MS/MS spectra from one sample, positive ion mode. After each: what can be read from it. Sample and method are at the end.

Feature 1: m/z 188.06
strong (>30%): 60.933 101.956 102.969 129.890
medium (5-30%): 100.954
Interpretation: Likely inorganic or metal-containing ion. This scan alone may not settle the call. RT = 842 s

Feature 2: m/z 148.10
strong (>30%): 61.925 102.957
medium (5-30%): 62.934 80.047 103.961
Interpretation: Likely inorganic or metal-containing ion. This scan alone may not settle the call. RT = 843 s

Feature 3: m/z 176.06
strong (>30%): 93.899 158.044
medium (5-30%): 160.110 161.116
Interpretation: Likely inorganic or metal-containing ion. This scan alone may not settle the call. RT = 842 s

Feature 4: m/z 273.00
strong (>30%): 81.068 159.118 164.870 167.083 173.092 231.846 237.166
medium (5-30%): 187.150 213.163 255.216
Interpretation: Likely inorganic or metal-containing ion. This scan alone may not settle the call. RT = 842 s

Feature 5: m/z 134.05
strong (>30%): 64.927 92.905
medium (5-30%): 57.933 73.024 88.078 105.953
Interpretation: Likely inorganic or metal-containing ion. RT = 842 s

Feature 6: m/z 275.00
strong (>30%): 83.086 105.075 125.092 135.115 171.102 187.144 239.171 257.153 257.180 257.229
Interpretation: Likely inorganic or metal-containing ion. This scan alone may not settle the call. RT = 842 s

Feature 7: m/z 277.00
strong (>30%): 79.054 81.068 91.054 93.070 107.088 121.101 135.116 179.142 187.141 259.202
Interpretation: Small ions: 93.070 C7H9+, 91.054 C7H7+, 79.054 C6H7+. RT = 843 s

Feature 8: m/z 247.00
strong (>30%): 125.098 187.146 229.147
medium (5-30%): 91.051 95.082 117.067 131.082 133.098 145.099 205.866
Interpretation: Likely inorganic or metal-containing ion. This scan alone may not settle the call. RT = 841 s

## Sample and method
Organism or sample type: Mus musculus
Acquired on: ABI Sciex 5600 TripleTOF
Treatment: none (chow diet)
Material: serum
Genotype: wild type
Title: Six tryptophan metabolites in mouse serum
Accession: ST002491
